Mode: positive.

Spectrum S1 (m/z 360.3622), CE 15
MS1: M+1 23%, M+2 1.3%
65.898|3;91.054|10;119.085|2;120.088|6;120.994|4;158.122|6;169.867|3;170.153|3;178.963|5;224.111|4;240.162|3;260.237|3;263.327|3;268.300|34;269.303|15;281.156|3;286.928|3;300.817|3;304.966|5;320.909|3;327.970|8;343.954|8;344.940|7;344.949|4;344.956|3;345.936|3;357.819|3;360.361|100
[M]+ of C25H46N; a weak lead is Cetalkonium, CCCCCCCCCCCCCCCC[N+](C)(C)Cc1ccccc1 or something close to it. Retention 30.5 min.

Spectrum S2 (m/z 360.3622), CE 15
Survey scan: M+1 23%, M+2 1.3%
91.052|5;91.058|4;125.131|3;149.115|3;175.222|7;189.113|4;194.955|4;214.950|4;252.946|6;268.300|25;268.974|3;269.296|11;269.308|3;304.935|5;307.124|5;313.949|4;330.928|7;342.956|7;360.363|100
[M]+ of C25H46N; a weak lead is Cetalkonium, CCCCCCCCCCCCCCCC[N+](C)(C)Cc1ccccc1 or something close to it. Retention 30.5 min.

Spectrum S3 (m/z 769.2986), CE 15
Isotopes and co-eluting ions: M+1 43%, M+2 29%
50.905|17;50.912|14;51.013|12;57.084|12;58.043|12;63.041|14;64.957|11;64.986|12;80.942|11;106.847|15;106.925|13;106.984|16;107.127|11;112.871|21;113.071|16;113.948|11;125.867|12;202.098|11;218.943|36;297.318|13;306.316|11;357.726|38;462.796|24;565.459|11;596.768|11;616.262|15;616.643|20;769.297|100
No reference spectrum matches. Formula: undetermined. Retention 30.5 min.

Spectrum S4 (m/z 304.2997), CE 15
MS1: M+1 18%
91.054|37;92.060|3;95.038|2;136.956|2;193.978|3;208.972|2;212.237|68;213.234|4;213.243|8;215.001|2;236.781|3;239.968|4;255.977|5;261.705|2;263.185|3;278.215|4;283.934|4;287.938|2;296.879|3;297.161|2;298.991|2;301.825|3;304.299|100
Likely Benzododecinium, CCCCCCCCCCCC[N+](C)(C)Cc1ccccc1 or a close isomer (C21H38N, [M]+). A better scan would help confirm this. Retention 30.6 min.
Peak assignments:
- 91.054 C7H7+
- 212.237 C14H30N+ (loss of C7H8)
- 304.299 C21H38N+ precursor
Structure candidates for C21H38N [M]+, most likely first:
- Benzododecinium, CCCCCCCCCCCC[N+](C)(C)Cc1ccccc1 90%
- not listed 10%

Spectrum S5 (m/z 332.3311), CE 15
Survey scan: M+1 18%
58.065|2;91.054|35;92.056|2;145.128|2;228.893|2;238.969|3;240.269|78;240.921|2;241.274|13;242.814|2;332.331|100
[M]+ of C23H42N; a weak lead is Benzyl-dimethyl-tetradecylammonium, CCCCCCCCCCCCCC[N+](C)(C)Cc1ccccc1 or something close to it. Class: Benzene and substituted derivatives. Retention 30.6 min.
Peak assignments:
- 91.054 C7H7+
- 240.269 C16H34N+ (loss of C7H8)
- 332.331 C23H42N+ precursor
Structure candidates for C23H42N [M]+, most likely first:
- Benzyl-dimethyl-tetradecylammonium, CCCCCCCCCCCCCC[N+](C)(C)Cc1ccccc1 57%
- not listed 43%

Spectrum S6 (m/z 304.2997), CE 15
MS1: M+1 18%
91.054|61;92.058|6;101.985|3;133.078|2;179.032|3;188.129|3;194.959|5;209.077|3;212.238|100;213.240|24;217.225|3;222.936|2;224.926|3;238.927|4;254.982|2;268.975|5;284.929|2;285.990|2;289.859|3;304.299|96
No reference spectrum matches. Candidate ion formulas, none certain: C21H38N+ (score 0.36, explains 34%). Retention 30.6 min.

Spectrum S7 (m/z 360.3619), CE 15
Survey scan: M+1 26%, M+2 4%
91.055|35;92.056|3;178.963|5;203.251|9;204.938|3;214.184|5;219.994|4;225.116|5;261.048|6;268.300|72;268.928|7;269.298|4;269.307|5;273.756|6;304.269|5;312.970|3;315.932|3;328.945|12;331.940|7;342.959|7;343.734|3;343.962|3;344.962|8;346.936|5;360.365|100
[M]+ of C25H46N; a weak lead is Cetalkonium, CCCCCCCCCCCCCCCC[N+](C)(C)Cc1ccccc1 or something close to it. Retention 30.7 min.
Peak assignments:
- 91.055 C7H7+
- 268.300 C18H38N+ (loss of C7H8)
- 360.365 C25H46N+ precursor
Structure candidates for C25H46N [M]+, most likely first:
- Cetalkonium, CCCCCCCCCCCCCCCC[N+](C)(C)Cc1ccccc1 54%
- not listed 46%

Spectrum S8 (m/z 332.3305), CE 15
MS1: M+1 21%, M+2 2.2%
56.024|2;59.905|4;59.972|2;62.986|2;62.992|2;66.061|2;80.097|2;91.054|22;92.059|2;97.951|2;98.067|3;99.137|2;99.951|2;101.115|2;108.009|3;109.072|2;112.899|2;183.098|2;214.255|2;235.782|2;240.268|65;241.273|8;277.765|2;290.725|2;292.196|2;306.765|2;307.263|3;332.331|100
[M]+ of C23H42N; a weak lead is Benzyl-dimethyl-tetradecylammonium, CCCCCCCCCCCCCC[N+](C)(C)Cc1ccccc1 or something close to it. A better scan would help confirm this. Retention 30.7 min.
Peak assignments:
- 91.054 C7H7+
- 240.268 C16H34N+ (loss of C7H8)
- 332.331 C23H42N+ precursor
Structure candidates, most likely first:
- Benzyl-dimethyl-tetradecylammonium, CCCCCCCCCCCCCC[N+](C)(C)Cc1ccccc1 as [M]+ 52%
- N-benzylhexadecan-1-amine, CCCCCCCCCCCCCCCCNCc1ccccc1 as [M+H]+ 5%
- Piptamine(antibiotic), CCCCCCCCCCCCCCCN(C)Cc1ccccc1 as [M+H]+ 5%
- benzyl-dimethyl-tetradecan-3-ylazanium, CCCCCCCCCCCC(CC)[N+](C)(C)Cc1ccccc1 as [M]+ 3%
- not listed 35%

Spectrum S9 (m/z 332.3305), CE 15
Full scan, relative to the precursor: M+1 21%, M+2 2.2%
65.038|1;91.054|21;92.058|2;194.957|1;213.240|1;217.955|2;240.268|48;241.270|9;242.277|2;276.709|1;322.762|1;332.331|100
[M]+ of C23H42N; a weak lead is Benzyl-dimethyl-tetradecylammonium, CCCCCCCCCCCCCC[N+](C)(C)Cc1ccccc1 or something close to it. A better scan would help confirm this. Retention 30.7 min.
Peak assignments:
- 91.054 C7H7+
- 240.268 C16H34N+ (loss of C7H8)
- 332.331 C23H42N+ precursor
Structure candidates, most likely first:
- Benzyl-dimethyl-tetradecylammonium, CCCCCCCCCCCCCC[N+](C)(C)Cc1ccccc1 as [M]+ 52%
- N-benzylhexadecan-1-amine, CCCCCCCCCCCCCCCCNCc1ccccc1 as [M+H]+ 5%
- Piptamine(antibiotic), CCCCCCCCCCCCCCCN(C)Cc1ccccc1 as [M+H]+ 5%
- benzyl-dimethyl-tetradecan-3-ylazanium, CCCCCCCCCCCC(CC)[N+](C)(C)Cc1ccccc1 as [M]+ 3%
- not listed 35%

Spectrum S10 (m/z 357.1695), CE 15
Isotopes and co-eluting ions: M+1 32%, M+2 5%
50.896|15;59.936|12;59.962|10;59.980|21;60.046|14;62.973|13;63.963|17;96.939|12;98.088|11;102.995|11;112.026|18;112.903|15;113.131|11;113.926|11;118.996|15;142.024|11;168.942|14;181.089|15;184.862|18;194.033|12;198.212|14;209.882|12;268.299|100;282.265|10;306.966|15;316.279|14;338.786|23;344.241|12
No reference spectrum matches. Formula: undetermined. Retention 30.8 min.

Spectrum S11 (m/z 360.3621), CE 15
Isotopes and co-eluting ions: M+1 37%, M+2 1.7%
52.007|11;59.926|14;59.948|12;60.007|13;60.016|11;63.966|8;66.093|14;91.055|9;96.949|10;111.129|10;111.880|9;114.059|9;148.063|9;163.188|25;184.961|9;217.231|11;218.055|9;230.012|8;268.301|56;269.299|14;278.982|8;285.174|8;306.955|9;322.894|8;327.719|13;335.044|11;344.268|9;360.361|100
[M]+ of C25H46N; a weak lead is Cetalkonium, CCCCCCCCCCCCCCCC[N+](C)(C)Cc1ccccc1 or something close to it. Retention 30.9 min.

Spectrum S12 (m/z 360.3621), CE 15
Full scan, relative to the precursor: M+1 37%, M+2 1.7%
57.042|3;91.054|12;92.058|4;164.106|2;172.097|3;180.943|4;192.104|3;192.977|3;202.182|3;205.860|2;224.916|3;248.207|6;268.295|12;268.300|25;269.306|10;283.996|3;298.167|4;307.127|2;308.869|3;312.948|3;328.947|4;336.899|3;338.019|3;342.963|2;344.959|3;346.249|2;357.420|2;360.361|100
[M]+ of C25H46N; a weak lead is Cetalkonium, CCCCCCCCCCCCCCCC[N+](C)(C)Cc1ccccc1 or something close to it. Retention 30.9 min.

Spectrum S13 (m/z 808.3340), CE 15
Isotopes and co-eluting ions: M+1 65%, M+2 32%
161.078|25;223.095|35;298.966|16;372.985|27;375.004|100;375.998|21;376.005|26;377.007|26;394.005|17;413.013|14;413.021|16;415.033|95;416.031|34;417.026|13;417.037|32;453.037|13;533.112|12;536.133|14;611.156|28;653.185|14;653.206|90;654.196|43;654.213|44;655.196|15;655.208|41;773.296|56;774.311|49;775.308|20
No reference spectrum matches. Formula: undetermined. Mass differences fit H2O + NH3 to 773.296. Retention 30.9 min.

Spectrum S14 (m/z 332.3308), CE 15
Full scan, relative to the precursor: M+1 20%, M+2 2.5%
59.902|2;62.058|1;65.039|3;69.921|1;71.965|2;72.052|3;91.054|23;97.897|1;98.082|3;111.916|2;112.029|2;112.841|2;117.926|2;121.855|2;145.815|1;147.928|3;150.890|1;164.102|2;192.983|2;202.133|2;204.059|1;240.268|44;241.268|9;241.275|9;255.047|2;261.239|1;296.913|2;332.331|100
[M]+ of C23H42N; a weak lead is Benzyl-dimethyl-tetradecylammonium, CCCCCCCCCCCCCC[N+](C)(C)Cc1ccccc1 or something close to it. Class: Benzene and substituted derivatives. Retention 30.9 min.
Peak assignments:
- 65.039 C5H5+
- 91.054 C7H7+
- 240.268 C16H34N+ (loss of C7H8)
- 332.331 C23H42N+ precursor
Structure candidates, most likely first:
- Benzyl-dimethyl-tetradecylammonium, CCCCCCCCCCCCCC[N+](C)(C)Cc1ccccc1 as [M]+ 56%
- N-benzylhexadecan-1-amine, CCCCCCCCCCCCCCCCNCc1ccccc1 as [M+H]+ 6%
- Piptamine(antibiotic), CCCCCCCCCCCCCCCN(C)Cc1ccccc1 as [M+H]+ 6%
- benzyl-dimethyl-tetradecan-3-ylazanium, CCCCCCCCCCCC(CC)[N+](C)(C)Cc1ccccc1 as [M]+ 4%
- not listed 28%

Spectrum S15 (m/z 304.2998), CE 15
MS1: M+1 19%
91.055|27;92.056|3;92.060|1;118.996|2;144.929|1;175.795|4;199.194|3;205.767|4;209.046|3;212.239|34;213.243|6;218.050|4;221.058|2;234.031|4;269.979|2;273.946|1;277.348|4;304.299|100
Likely Benzododecinium, CCCCCCCCCCCC[N+](C)(C)Cc1ccccc1 or a close isomer (C21H38N, [M]+). A better scan would help confirm this. Retention 30.9 min.
Peak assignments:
- 91.055 C7H7+
- 212.239 C14H30N+ (loss of C7H8)
- 304.299 C21H38N+ precursor
Structure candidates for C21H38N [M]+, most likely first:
- Benzododecinium, CCCCCCCCCCCC[N+](C)(C)Cc1ccccc1 90%
- not listed 10%

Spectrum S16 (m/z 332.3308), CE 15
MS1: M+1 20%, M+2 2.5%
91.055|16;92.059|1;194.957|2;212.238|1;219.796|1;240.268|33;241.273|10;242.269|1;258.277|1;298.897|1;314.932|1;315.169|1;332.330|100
[M]+ of C23H42N; a weak lead is Benzyl-dimethyl-tetradecylammonium, CCCCCCCCCCCCCC[N+](C)(C)Cc1ccccc1 or something close to it. Class: Benzene and substituted derivatives. Retention 30.9 min.
Peak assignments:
- 91.055 C7H7+
- 240.268 C16H34N+ (loss of C7H8)
- 332.330 C23H42N+ precursor
Structure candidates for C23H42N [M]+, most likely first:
- Benzyl-dimethyl-tetradecylammonium, CCCCCCCCCCCCCC[N+](C)(C)Cc1ccccc1 58%
- not listed 42%

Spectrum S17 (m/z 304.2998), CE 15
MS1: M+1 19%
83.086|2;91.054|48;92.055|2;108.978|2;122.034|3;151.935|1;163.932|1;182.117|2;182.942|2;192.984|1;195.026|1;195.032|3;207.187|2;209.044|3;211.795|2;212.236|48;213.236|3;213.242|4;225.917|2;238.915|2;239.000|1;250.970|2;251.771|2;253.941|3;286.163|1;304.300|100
Likely Benzododecinium, CCCCCCCCCCCC[N+](C)(C)Cc1ccccc1 or a close isomer (C21H38N, [M]+). A better scan would help confirm this. Retention 30.9 min.
Peak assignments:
- 83.086 C6H11+
- 91.054 C7H7+
- 212.236 C14H30N+ (loss of C7H8)
- 304.300 C21H38N+ precursor
Structure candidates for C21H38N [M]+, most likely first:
- Benzododecinium, CCCCCCCCCCCC[N+](C)(C)Cc1ccccc1 90%
- not listed 10%

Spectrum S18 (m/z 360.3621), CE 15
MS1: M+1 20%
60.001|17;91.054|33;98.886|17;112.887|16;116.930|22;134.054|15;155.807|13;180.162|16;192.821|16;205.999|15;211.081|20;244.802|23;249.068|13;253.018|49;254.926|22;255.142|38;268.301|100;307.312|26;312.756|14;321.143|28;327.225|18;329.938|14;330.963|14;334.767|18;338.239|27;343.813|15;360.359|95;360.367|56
[M]+ of C25H46N; a weak lead is Cetalkonium, CCCCCCCCCCCCCCCC[N+](C)(C)Cc1ccccc1 or something close to it. Much of the strong signal is not assigned to this ion. Retention 31.0 min.

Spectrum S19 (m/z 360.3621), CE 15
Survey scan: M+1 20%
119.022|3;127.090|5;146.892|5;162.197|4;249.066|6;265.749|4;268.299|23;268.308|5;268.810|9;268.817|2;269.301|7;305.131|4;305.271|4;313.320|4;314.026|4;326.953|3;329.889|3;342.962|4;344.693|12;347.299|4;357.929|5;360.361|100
[M]+ of C25H46N; a weak lead is Cetalkonium, CCCCCCCCCCCCCCCC[N+](C)(C)Cc1ccccc1 or something close to it. Retention 31.0 min.

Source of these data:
MS platform: Waters SYNAPT G2-S
